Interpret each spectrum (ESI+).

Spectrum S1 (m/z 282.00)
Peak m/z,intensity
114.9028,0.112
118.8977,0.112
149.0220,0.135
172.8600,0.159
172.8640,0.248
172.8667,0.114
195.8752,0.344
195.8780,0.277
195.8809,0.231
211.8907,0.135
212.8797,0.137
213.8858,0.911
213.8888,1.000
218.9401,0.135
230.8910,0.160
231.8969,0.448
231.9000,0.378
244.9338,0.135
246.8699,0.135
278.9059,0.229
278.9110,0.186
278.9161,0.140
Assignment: Likely inorganic or metal-containing ion. Confidence 0.80. RT 23.5 min.

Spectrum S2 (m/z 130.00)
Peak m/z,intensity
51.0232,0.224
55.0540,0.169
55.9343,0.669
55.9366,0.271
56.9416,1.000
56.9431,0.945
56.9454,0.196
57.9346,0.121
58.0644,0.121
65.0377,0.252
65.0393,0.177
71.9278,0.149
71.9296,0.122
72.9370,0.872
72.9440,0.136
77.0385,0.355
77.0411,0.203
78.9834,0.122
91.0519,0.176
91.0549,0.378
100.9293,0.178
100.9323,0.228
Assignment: Likely inorganic or metal-containing ion. Confidence 0.80. RT 24.9 min.

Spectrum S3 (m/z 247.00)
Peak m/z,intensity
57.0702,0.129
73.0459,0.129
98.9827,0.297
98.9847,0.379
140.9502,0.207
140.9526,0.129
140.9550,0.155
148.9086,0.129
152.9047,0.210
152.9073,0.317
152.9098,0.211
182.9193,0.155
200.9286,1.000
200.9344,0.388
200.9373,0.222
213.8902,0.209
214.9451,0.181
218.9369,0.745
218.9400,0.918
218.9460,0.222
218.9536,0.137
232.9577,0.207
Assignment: Likely inorganic or metal-containing ion. A better scan would help confirm this. Confidence 0.78. RT 23.7 min.

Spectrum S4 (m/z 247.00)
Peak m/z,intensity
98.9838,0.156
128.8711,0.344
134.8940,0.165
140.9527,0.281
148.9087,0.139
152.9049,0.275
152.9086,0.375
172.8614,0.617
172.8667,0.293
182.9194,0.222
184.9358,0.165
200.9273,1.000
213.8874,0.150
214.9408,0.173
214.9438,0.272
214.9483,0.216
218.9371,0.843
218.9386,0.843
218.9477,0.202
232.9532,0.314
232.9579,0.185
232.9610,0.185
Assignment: Likely inorganic or metal-containing ion. Confidence 0.80. RT 23.3 min.

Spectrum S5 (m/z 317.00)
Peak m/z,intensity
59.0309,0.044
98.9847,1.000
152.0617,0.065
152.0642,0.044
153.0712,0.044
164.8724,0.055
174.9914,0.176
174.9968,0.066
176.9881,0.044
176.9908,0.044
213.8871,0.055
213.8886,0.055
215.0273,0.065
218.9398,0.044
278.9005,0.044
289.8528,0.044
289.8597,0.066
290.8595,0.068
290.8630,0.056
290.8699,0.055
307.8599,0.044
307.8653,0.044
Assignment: Likely inorganic or metal-containing ion. Confidence 0.65. RT 24.0 min.

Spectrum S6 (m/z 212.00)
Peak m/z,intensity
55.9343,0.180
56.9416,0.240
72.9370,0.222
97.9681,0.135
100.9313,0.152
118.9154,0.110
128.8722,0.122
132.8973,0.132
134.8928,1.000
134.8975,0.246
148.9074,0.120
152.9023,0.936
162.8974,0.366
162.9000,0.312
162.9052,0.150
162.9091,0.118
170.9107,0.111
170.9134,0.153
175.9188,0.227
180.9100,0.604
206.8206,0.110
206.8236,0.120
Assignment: Likely inorganic or metal-containing ion. Confidence 0.80. RT 23.3 min.

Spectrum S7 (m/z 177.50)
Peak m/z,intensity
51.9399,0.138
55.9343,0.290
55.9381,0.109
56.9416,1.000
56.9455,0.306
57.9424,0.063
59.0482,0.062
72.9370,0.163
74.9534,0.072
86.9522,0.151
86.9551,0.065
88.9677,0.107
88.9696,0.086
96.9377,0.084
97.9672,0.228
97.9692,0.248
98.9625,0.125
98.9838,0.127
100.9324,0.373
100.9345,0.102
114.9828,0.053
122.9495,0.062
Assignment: Likely inorganic or metal-containing ion. Confidence 0.80. RT 23.5 min.

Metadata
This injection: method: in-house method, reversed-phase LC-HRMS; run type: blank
